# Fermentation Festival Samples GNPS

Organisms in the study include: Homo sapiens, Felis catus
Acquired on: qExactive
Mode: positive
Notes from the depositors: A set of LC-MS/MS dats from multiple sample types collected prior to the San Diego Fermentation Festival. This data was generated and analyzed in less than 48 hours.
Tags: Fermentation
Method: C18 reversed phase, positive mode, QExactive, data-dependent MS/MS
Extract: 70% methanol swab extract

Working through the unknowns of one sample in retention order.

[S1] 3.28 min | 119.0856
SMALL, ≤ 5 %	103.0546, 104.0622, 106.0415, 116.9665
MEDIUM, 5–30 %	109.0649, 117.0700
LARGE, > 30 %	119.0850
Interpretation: By mass alone: 117.0700 C9H9+, 103.0546 C8H7+. No formula scored well. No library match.

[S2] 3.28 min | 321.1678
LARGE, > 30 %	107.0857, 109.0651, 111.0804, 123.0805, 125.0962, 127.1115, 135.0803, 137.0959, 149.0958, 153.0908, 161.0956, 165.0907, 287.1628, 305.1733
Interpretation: By mass alone: 125.0962 C8H13O+, 123.0805 C8H11O+, 109.0651 C7H9O+. No formula scored well. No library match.

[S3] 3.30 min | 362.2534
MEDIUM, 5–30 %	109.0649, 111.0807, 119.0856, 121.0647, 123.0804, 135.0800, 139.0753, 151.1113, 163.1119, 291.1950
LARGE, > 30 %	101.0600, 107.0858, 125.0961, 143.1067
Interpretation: By mass alone: 143.1067 C8H15O2+, 125.0961 C8H13O+, 107.0858 C8H11+. No formula scored well. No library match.

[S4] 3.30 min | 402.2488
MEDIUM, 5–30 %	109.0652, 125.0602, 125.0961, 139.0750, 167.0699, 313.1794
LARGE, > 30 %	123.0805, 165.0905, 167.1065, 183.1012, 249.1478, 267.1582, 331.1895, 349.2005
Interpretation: By mass alone: 125.0961 C8H13O+, 123.0805 C8H11O+, 109.0652 C7H9O+. No formula scored well. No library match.

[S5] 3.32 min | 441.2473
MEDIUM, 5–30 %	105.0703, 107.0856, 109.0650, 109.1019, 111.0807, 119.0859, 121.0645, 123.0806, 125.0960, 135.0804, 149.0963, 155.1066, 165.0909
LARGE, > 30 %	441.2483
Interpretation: By mass alone: 149.0963 C10H13O+, 109.0650 C7H9O+, 107.0856 C8H11+. No formula scored well. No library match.

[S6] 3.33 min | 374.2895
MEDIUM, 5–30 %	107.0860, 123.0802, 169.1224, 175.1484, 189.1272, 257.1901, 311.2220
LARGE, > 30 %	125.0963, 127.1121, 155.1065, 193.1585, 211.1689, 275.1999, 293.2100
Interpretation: By mass alone: 169.1224 C10H17O2+, 127.1121 C8H15O+, 125.0963 C8H13O+. No formula scored well. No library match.

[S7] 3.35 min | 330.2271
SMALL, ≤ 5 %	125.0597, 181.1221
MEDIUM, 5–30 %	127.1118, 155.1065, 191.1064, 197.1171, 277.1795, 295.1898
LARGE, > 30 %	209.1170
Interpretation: By mass alone: 127.1118 C8H15O+. No formula scored well. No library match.

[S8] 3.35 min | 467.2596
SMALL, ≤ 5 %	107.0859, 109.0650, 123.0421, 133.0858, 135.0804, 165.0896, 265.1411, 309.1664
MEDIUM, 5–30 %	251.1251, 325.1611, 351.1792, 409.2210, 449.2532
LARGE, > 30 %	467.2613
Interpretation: By mass alone: 135.0804 C9H11O+, 109.0650 C7H9O+, 107.0859 C8H11+. No formula scored well. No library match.

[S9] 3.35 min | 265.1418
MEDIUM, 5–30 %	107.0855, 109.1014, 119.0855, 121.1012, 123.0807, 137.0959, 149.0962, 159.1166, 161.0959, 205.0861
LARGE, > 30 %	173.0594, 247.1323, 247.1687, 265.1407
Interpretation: By mass alone: 123.0807 C8H11O+, 119.0855 C9H11+, 107.0855 C8H11+. No formula scored well. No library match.

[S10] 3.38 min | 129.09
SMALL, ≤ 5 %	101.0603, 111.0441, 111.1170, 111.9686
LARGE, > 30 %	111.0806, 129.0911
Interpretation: By mass alone: 111.0806 C7H11O+, 101.0603 C5H9O2+. No formula scored well. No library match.

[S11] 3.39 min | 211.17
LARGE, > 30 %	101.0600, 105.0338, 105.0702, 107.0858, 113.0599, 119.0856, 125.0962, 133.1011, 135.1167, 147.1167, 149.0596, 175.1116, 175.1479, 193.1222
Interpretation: By mass alone: 135.1167 C10H15+, 125.0962 C8H13O+, 113.0599 C6H9O2+. No formula scored well. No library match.

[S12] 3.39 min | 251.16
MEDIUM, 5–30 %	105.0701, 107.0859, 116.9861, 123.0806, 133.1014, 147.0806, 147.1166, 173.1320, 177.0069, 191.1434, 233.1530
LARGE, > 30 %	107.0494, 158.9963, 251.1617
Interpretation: No formula scored well. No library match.

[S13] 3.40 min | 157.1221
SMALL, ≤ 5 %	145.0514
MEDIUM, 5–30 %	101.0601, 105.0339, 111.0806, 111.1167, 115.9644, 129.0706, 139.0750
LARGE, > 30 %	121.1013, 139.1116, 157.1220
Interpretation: By mass alone: 111.1167 C8H15+, 111.0806 C7H11O+, 101.0601 C5H9O2+. No formula scored well. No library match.

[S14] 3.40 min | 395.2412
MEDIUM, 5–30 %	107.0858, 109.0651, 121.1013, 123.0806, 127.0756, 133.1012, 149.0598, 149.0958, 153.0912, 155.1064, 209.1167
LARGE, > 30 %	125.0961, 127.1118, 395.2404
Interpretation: By mass alone: 127.1118 C8H15O+, 125.0961 C8H13O+, 107.0858 C8H11+. No formula scored well. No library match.

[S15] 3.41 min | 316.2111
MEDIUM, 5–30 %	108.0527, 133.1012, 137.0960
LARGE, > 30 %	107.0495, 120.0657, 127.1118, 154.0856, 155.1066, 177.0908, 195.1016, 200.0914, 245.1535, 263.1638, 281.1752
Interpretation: By mass alone: 155.1066 C9H15O2+, 127.1118 C8H15O+, 120.0657 C4H10NO3+. No formula scored well. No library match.
